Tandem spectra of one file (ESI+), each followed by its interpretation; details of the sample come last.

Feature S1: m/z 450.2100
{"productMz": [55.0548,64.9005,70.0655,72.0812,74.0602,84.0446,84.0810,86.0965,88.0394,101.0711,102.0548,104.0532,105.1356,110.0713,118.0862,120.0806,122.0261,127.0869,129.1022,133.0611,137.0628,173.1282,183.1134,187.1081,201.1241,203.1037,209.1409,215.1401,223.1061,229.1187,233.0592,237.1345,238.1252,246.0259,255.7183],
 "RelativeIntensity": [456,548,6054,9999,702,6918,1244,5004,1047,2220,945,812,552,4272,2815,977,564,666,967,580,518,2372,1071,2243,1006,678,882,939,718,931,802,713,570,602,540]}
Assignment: By mass alone: 127.0869 C6H11N2O+, 120.0806 C8H10N+, 118.0862 C5H12NO2+, 110.0713 C5H8N3+, 102.0548 C4H8NO2+, 101.0711 C4H9N2O+, 88.0394 C3H6NO2+, 86.0965 C5H12N+, 84.0810 C5H10N+, 84.0446 C4H6NO+, 74.0602 C3H8NO+, 72.0812 C4H10N+, 70.0655 C4H8N+. Commonly read as 110.0713 (histidine immonium), 86.0965 (leucine or isoleucine immonium), 84.0446 (glutamate or glutamine fragment), though other structures fit. It comes off at 45 s.

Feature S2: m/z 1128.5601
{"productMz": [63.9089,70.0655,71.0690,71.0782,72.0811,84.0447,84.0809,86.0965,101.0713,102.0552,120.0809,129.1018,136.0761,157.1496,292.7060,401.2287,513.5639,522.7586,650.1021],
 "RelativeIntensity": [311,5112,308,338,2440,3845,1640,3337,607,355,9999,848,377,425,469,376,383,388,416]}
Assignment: By mass alone: 120.0809 C8H10N+, 101.0713 C4H9N2O+, 86.0965 C5H12N+, 84.0809 C5H10N+, 84.0447 C4H6NO+, 72.0811 C4H10N+, 70.0655 C4H8N+. Commonly read as 120.0809 (phenylalanine immonium), 86.0965 (leucine or isoleucine immonium), 84.0809 (lysine or pipecolate immonium), though other structures fit. It comes off at 272 s.

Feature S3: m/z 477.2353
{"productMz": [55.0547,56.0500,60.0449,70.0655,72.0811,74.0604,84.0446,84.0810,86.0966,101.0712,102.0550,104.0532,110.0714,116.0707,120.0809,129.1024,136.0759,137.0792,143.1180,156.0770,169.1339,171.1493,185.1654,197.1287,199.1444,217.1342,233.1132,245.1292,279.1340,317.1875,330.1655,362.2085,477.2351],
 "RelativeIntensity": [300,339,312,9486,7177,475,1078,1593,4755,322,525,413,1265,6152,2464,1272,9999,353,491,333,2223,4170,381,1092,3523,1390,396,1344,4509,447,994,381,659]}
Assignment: By mass alone: 171.1493 C9H19N2O+, 169.1339 C9H17N2O+, 136.0759 C8H10NO+, 120.0809 C8H10N+, 116.0707 C5H10NO2+, 110.0714 C5H8N3+, 102.0550 C4H8NO2+, 86.0966 C5H12N+, 84.0810 C5H10N+, 84.0446 C4H6NO+, 72.0811 C4H10N+, 70.0655 C4H8N+. Commonly read as 136.0759 (tyrosine immonium), 120.0809 (phenylalanine immonium), 86.0966 (leucine or isoleucine immonium), though other structures fit. It comes off at 147 s.

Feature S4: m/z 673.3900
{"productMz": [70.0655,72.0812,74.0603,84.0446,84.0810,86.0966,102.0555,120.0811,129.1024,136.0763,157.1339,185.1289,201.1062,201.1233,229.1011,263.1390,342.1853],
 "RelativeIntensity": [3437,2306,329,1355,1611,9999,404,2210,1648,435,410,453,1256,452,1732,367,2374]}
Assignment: By mass alone: 120.0811 C8H10N+, 86.0966 C5H12N+, 84.0810 C5H10N+, 84.0446 C4H6NO+, 72.0812 C4H10N+, 70.0655 C4H8N+. Commonly read as 120.0811 (phenylalanine immonium), 86.0966 (leucine or isoleucine immonium), 84.0810 (lysine or pipecolate immonium), though other structures fit. Tentative formulas, best first: C33H57N2O12+ (score 0.30, explains 90%). It comes off at 249 s.

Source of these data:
Source: Mus musculus
MS platform: Q Exactive
Study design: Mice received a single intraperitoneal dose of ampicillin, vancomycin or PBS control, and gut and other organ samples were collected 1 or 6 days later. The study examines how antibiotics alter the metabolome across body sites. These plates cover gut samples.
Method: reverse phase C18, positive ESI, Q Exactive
Extract: methanol-water (1:1)
Project: ABX 3D Mouse Plates 1-16
Repository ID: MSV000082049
